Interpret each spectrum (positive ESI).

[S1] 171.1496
55.0551 108 C4H7+
67.0551 92 C5H7+
71.0500 66 C4H7O+
72.0452 363 C3H6NO+
79.0550 91 C6H7+
83.0499 79 C5H7O+
83.0863 139 C6H11+
84.0816 973 C5H10N+
89.0717 475 C3H9N2O+
93.0707 247 C7H9+
99.0448 356
101.0241 132
107.0862 239 C8H11+
111.0447 281
125.0967 290 C8H13O+
126.0556 254
126.0919 648 C7H12NO+
130.0868 999
135.0809 101
153.0915 234
154.0856 81
171.1496 460 C9H19N2O+ (precursor)
Assignment: Likely formula C9H18N2O ([M+H]+, ion C9H19N2O+). Confidence 0.79. tR 6.4 min.

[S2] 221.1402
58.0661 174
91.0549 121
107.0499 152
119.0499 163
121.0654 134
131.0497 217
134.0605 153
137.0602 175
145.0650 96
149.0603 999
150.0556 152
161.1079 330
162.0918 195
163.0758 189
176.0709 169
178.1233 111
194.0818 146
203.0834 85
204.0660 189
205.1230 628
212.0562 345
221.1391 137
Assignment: Small ions: 162.0918 C10H12NO+, 161.1079 C10H13N2+, 134.0605 C8H8NO+. tR 6.4 min.

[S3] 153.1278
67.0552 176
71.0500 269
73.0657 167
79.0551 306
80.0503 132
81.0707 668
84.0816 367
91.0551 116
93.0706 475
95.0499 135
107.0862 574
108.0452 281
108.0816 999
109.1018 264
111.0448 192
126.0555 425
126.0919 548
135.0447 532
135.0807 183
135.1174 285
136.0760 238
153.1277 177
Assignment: Neutral losses: H2O to 135.1174, C2H6O to 107.0862. Small ions: 135.1174 C10H15+, 109.1018 C8H13+, 108.0816 C7H10N+, 107.0862 C8H11+, 95.0499 C6H7O+, 93.0706 C7H9+, 84.0816 C5H10N+, 81.0707 C6H9+, 80.0503 C5H6N+, 79.0551 C6H7+, 71.0500 C4H7O+. Possible markers: 84.0816 (lysine or pipecolate immonium). tR 6.4 min.

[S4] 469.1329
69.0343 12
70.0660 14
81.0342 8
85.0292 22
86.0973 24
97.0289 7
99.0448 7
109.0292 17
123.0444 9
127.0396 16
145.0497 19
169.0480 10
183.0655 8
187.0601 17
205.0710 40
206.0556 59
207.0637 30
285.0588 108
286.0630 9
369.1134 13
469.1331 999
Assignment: Small ions: 127.0396 C6H7O3+, 123.0444 C7H7O2+, 109.0292 C6H5O2+, 99.0448 C5H7O2+, 97.0289 C5H5O2+, 86.0973 C5H12N+, 85.0292 C4H5O2+, 81.0342 C5H5O+, 69.0343 C4H5O+. Possible markers: 86.0973 (leucine or isoleucine immonium). tR 6.4 min.

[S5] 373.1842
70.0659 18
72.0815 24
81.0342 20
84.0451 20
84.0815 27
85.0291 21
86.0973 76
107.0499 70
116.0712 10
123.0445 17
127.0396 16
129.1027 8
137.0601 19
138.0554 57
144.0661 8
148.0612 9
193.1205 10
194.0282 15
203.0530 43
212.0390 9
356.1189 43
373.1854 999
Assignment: Neutral losses: C6H12O6 to 193.1205. Small ions: 148.0612 C5H10NO4+, 144.0661 C6H10NO3+, 138.0554 C7H8NO2+, 129.1027 C6H13N2O+, 127.0396 C6H7O3+, 123.0445 C7H7O2+, 116.0712 C5H10NO2+, 107.0499 C7H7O+, 86.0973 C5H12N+, 85.0291 C4H5O2+, 84.0815 C5H10N+, 84.0451 C4H6NO+, 81.0342 C5H5O+, 72.0815 C4H10N+, 70.0659 C4H8N+. Possible markers: 86.0973 (leucine or isoleucine immonium), 84.0815 (lysine or pipecolate immonium), 84.0451 (glutamate or glutamine fragment). tR 6.4 min.

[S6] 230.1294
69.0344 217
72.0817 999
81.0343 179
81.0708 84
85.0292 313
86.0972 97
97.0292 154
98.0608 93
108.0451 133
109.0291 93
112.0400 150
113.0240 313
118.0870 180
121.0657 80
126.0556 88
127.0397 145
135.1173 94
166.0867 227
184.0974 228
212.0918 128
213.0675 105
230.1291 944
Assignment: Small ions: 135.1173 C10H15+, 121.0657 C8H9O+, 108.0451 C6H6NO+, 98.0608 C5H8NO+, 86.0972 C5H12N+, 81.0343 C5H5O+. tR 6.4 min.

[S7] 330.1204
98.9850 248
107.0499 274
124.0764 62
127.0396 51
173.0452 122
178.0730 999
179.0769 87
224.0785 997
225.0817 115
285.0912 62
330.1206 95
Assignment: Small ions: 173.0452 C7H9O5+, 127.0396 C6H7O3+, 124.0764 C7H10NO+, 107.0499 C7H7O+. tR 6.4 min.

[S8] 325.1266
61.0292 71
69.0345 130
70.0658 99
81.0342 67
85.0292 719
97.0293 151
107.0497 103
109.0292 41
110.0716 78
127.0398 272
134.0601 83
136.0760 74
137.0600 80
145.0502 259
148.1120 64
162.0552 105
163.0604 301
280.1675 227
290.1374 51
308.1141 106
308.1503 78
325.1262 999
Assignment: Small ions: 145.0502 C6H9O4+, 136.0760 C8H10NO+, 127.0398 C6H7O3+, 110.0716 C5H8N3+, 109.0292 C6H5O2+, 107.0497 C7H7O+, 97.0293 C5H5O2+, 85.0292 C4H5O2+, 81.0342 C5H5O+, 70.0658 C4H8N+, 61.0292 C2H5O2+. tR 6.4 min.

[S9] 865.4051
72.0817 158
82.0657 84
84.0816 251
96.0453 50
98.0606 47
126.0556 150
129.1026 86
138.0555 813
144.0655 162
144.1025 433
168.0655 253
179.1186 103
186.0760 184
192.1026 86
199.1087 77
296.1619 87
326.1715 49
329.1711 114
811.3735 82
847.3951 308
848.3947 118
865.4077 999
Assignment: Small ions: 144.1025 C7H14NO2+, 138.0555 C7H8NO2+, 129.1026 C6H13N2O+, 126.0556 C6H8NO2+, 98.0606 C5H8NO+, 96.0453 C5H6NO+, 84.0816 C5H10N+, 82.0657 C5H8N+. Possible markers: 84.0816 (lysine or pipecolate immonium). tR 6.4 min.

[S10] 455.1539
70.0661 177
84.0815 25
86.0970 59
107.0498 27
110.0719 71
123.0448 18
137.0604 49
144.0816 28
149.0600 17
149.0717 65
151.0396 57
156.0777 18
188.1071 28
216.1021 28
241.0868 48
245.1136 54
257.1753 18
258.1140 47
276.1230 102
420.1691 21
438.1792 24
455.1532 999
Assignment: Small ions: 156.0777 C6H10N3O2+, 144.0816 C10H10N+, 137.0604 C8H9O2+, 123.0448 C7H7O2+, 110.0719 C5H8N3+, 107.0498 C7H7O+, 86.0970 C5H12N+, 84.0815 C5H10N+. Possible markers: 110.0719 (histidine immonium), 86.0970 (leucine or isoleucine immonium). tR 6.4 min.

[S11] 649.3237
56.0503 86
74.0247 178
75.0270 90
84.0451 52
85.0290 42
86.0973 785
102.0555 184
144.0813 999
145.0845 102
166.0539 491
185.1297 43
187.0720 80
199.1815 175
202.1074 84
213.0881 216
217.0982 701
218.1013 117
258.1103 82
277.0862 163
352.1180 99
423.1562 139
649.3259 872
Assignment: Small ions: 144.0813 C10H10N+, 102.0555 C4H8NO2+, 86.0973 C5H12N+, 84.0451 C4H6NO+. Possible markers: 86.0973 (leucine or isoleucine immonium). tR 6.4 min.

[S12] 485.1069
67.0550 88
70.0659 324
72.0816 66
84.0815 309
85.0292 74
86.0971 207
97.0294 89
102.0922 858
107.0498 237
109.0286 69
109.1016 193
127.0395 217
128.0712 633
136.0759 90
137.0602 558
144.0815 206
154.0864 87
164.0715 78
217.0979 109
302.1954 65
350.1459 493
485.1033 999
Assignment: Small ions: 144.0815 C10H10N+, 128.0712 C6H10NO2+, 127.0395 C6H7O3+, 109.1016 C8H13+, 109.0286 C6H5O2+, 107.0498 C7H7O+, 102.0922 C5H12NO+, 97.0294 C5H5O2+, 86.0971 C5H12N+, 85.0292 C4H5O2+, 84.0815 C5H10N+, 72.0816 C4H10N+, 70.0659 C4H8N+, 67.0550 C5H7+. Possible markers: 86.0971 (leucine or isoleucine immonium), 84.0815 (lysine or pipecolate immonium), 70.0659 (proline immonium). tR 6.4 min.

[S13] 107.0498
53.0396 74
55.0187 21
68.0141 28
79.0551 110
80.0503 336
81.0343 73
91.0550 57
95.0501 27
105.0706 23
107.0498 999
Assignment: The ion is C7H7O+. tR 6.4 min.

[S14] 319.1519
70.0660 328 C4H8N+
85.0292 402 C4H5O2+
97.0291 191 C5H5O2+
107.0499 190 C7H7O+
120.0811 146 C8H10N+
130.0657 176 C9H8N+
140.0713 211 C7H10NO2+
157.1227 144 C9H17O2+
158.1181 162 C8H16NO2+
173.0930 218 C7H13N2O3+
182.0820 426 C9H12NO3+
188.0350 470 C10H6NO3+
188.0711 250 C11H10NO2+
200.0712 228 C12H10NO2+
203.0824 336 C11H11N2O2+
206.0822 196 C11H12NO3+
213.0863 163
242.1187 192
277.1308 222
301.1194 139
302.1009 999
303.1050 211
Assignment: Tentative composition C13H23N2O7+. A better scan would help confirm this. Confidence 0.70. tR 6.4 min.

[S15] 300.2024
70.0659 152
72.0815 130
84.0816 181
86.0970 118
89.0605 999 C4H9O2+
93.0706 44 C7H9+
95.0498 50 C6H7O+
107.0500 187 C7H7O+
113.0608 43 C6H9O2+
116.0711 191
121.0651 165 C8H9O+
133.0864 447 C6H13O3+
137.0600 93 C8H9O2+
150.0915 101 C9H12NO+
167.0706 116
177.1127 129
195.0768 121
226.1105 180
255.1135 209
283.1090 94
283.1760 861 C12H27O7+
284.1792 124
Assignment: Likely Hexaethylene glycol, OCCOCCOCCOCCOCCOCCO (C12H26O7, [M+NH4]+). Likely class: Organooxygen compounds. Confidence 0.77. tR 6.5 min.
Possible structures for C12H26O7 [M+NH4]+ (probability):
Hexaethylene glycol, OCCOCCOCCOCCOCCOCCO: 77%
none of these: 23%

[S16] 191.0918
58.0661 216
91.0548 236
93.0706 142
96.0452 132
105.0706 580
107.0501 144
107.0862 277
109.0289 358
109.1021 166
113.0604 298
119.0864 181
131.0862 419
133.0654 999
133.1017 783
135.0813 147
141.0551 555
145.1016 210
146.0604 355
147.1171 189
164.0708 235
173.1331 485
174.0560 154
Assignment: Likely formula C8H14O5 ([M+H]+, ion C8H15O5+). Some main peaks are unassigned, so the spectrum may be mixed. tR 6.5 min.

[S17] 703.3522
72.0816 131 C4H10N+
84.0452 41 C4H6NO+
84.0815 482 C5H10N+
96.0451 53 C5H6NO+
98.0608 49 C5H8NO+
126.0556 127 C6H8NO2+
129.1028 516 C6H13N2O+
138.0554 782 C7H8NO2+
139.0588 48
144.0660 136 C6H10NO3+
144.1024 309 C7H14NO2+
168.0660 201 C8H10NO3+
186.0767 114 C8H12NO4+
195.1134 83 C10H15N2O2+
201.1240 71 C9H17N2O3+
218.1506 213 C9H20N3O3+
240.1347 33 C11H18N3O3+
258.1458 67 C11H20N3O4+
329.1718 76 C15H25N2O6+
347.1938 53 C14H27N4O6+
703.3533 999 C30H51N6O13+ (precursor)
Assignment: Tentative composition C30H51N6O13+. Confidence 0.65. tR 6.5 min.

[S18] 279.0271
57.0708 120 C4H9+
120.0818 42
127.0394 65 C6H7O3+
149.0239 999 C8H5O3+
150.0275 65
167.0342 42 C8H7O4+
235.1454 113
261.1259 43
262.1104 54
Assignment: Likely formula C11H12O6 ([M+K]+, ion C11H12KO6+). Confidence 0.85. tR 6.5 min.
Possible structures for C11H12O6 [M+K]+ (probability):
2-(1,3-dihydroxypropan-2-yloxycarbonyl)benzoic acid, O=C(O)c1ccccc1C(=O)OC(CO)CO: 14%
2-(2,3-dihydroxypropoxycarbonyl)benzoic acid, O=C(O)c1ccccc1C(=O)OCC(O)CO: 5%
4-(2,3-dihydroxypropoxycarbonyl)benzoic acid, O=C(O)c1ccc(C(=O)OCC(O)CO)cc1: 4%
none of these: 77%

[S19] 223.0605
79.0551 259 C6H7+
81.0345 298 C5H5O+
91.0550 441 C7H7+
93.0706 623 C7H9+
105.0705 267 C8H9+
121.0655 402 C8H9O+
133.0654 735 C9H9O+
138.0552 211
151.0396 429 C8H7O3+
161.0604 999 C10H9O2+
164.0708 215
165.0553 599 C9H9O3+
178.0725 319
178.0870 347
178.1228 213
195.0655 215 C10H11O4+
195.0849 497
205.0499 310 C11H9O4+
205.0990 298
206.0453 562
206.0819 756
206.1183 484
Assignment: Likely formula C11H10O5 ([M+H]+, ion C11H11O5+). Confidence 0.74. tR 6.5 min.

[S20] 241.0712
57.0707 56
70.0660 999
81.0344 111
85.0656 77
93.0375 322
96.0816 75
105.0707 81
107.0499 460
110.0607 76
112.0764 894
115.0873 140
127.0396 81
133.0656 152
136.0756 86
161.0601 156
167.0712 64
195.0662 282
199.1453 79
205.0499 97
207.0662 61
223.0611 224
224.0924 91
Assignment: Neutral losses: H2O to 223.0611, CH2O2 to 195.0662. Small ions: 167.0712 C9H11O3+, 127.0396 C6H7O3+, 110.0607 C6H8NO+, 107.0499 C7H7O+, 105.0707 C8H9+, 85.0656 C5H9O+, 81.0344 C5H5O+. tR 6.5 min.

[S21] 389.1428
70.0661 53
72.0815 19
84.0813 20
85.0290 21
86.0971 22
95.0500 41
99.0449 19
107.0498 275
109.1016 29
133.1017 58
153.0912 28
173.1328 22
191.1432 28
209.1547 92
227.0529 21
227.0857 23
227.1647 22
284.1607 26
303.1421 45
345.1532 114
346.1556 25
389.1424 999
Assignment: Neutral losses: CO2 to 345.1532, C3H2O3 to 303.1421. Small ions: 133.1017 C10H13+, 109.1016 C8H13+, 107.0498 C7H7O+, 99.0449 C5H7O2+, 95.0500 C6H7O+, 86.0971 C5H12N+, 85.0290 C4H5O2+, 84.0813 C5H10N+, 72.0815 C4H10N+. tR 6.5 min.

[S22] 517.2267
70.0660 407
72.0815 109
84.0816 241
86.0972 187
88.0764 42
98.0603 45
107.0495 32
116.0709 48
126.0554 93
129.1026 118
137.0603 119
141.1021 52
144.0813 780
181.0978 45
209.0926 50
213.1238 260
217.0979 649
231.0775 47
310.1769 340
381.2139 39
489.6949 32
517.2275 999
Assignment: Small ions: 144.0813 C10H10N+, 137.0603 C8H9O2+, 129.1026 C6H13N2O+, 126.0554 C6H8NO2+, 116.0709 C5H10NO2+, 98.0603 C5H8NO+, 88.0764 C4H10NO+, 86.0972 C5H12N+, 84.0816 C5H10N+, 72.0815 C4H10N+. Possible markers: 86.0972 (leucine or isoleucine immonium), 84.0816 (lysine or pipecolate immonium). tR 6.5 min.

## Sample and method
Organism or sample type: Cyrtopodium glutiniferum
Acquired on: Q Exactive Plus
Preparation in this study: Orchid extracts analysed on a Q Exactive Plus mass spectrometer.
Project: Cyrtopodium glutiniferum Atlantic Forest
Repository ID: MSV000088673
